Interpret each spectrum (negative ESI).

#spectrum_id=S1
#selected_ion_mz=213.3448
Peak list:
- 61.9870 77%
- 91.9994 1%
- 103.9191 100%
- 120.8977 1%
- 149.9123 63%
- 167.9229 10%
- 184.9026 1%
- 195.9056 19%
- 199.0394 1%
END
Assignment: Reads as inorganic or metal-containing ion. RT 3.4 min. CE 30.

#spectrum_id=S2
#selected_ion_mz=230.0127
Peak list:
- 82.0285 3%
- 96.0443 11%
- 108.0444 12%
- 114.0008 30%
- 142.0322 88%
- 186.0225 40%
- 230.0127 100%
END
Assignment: [M-H]- of C8H9NO5S; best candidate, uncertain: O=C(O)C1CSC2(C(=O)O)CCC(=O)N12. RT 3.4 min. CE 30.
Peaks: 230.0127 C8H8NO5S- precursor; 186.0225 C7H8NO3S- (CO2 lost); 142.0322 C6H8NOS- (C2O4 lost); 114.0008 C4H4NOS-; 108.0444 C6H6NO-; 96.0443 C5H6NO-
Possible structures for C8H9NO5S [M-H]- (probability): O=C(O)C1CSC2(C(=O)O)CCC(=O)N12, p=0.54; other, p=0.46

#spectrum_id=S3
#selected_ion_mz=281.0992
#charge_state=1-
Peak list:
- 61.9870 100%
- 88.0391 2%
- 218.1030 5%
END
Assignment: The ion is C9H17N2O8-. RT 3.3 min. CE 30.

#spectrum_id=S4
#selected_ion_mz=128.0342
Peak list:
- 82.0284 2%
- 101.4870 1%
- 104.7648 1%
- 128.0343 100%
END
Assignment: Best ion formula, uncertain: C5H6NO3-. A better scan would help confirm this. RT 3.4 min. CE 30.

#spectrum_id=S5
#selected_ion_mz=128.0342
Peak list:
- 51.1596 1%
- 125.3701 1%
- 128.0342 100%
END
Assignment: Best ion formula, uncertain: C5H6NO3-. A better scan would help confirm this. RT 3.2 min. CE 30.

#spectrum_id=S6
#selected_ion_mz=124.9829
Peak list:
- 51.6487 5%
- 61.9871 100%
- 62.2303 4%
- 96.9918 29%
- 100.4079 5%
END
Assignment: Reads as inorganic or metal-containing ion. A better scan would help confirm this. RT 3.4 min. CE 30.

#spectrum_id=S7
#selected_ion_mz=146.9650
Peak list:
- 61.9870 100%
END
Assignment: Reads as inorganic or metal-containing ion. A better scan would help confirm this. RT 3.4 min. CE 30.

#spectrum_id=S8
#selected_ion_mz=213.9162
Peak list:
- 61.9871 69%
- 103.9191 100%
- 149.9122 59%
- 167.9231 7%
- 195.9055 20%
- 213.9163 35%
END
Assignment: Reads as inorganic or metal-containing ion. RT 3.4 min. CE 30.

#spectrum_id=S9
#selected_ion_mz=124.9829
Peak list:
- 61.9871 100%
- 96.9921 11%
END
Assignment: Reads as inorganic or metal-containing ion. A better scan would help confirm this. RT 3.3 min. CE 30.

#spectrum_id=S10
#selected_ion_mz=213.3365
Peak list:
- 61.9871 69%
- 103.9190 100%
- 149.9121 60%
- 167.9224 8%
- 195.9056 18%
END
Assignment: Reads as inorganic or metal-containing ion. A better scan would help confirm this. RT 3.3 min. CE 30.

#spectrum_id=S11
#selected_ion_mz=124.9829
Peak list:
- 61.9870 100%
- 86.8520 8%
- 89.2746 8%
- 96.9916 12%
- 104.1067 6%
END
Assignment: Reads as inorganic or metal-containing ion. A better scan would help confirm this. RT 3.3 min. CE 30.

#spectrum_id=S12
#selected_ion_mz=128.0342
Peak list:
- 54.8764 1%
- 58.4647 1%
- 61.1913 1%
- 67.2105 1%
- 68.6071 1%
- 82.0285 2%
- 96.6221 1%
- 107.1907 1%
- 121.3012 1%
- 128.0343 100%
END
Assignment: Best ion formula, uncertain: C5H6NO3-. A better scan would help confirm this. RT 3.4 min. CE 30.

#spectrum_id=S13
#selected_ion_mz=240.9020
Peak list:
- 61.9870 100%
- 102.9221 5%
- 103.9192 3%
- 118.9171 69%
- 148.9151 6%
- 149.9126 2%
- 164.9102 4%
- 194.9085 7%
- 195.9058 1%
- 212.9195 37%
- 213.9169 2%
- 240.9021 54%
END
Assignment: Reads as inorganic or metal-containing ion. RT 3.4 min. CE 30.

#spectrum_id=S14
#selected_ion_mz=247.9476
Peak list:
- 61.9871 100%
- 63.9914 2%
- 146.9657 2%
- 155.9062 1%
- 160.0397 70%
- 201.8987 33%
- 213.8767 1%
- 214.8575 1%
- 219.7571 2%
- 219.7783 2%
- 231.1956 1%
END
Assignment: Reads as inorganic or metal-containing ion. RT 3.3 min. CE 30.

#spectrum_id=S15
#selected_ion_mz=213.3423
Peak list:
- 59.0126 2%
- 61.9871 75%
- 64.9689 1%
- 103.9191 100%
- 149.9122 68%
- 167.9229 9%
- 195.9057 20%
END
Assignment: Reads as inorganic or metal-containing ion. RT 3.4 min. CE 30.

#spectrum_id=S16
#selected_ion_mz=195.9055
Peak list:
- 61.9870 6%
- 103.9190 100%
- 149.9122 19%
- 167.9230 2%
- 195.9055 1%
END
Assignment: Reads as inorganic or metal-containing ion. RT 3.3 min. CE 30.

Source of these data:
Organism or sample type: Arabidopsis thaliana
Instrument: Thermo Q Exactive HF hybrid Orbitrap
Method: HILIC amide, negative mode
Material: plant tissue
Project: Arabidopsis Nit1 knockout metabolomics
Repository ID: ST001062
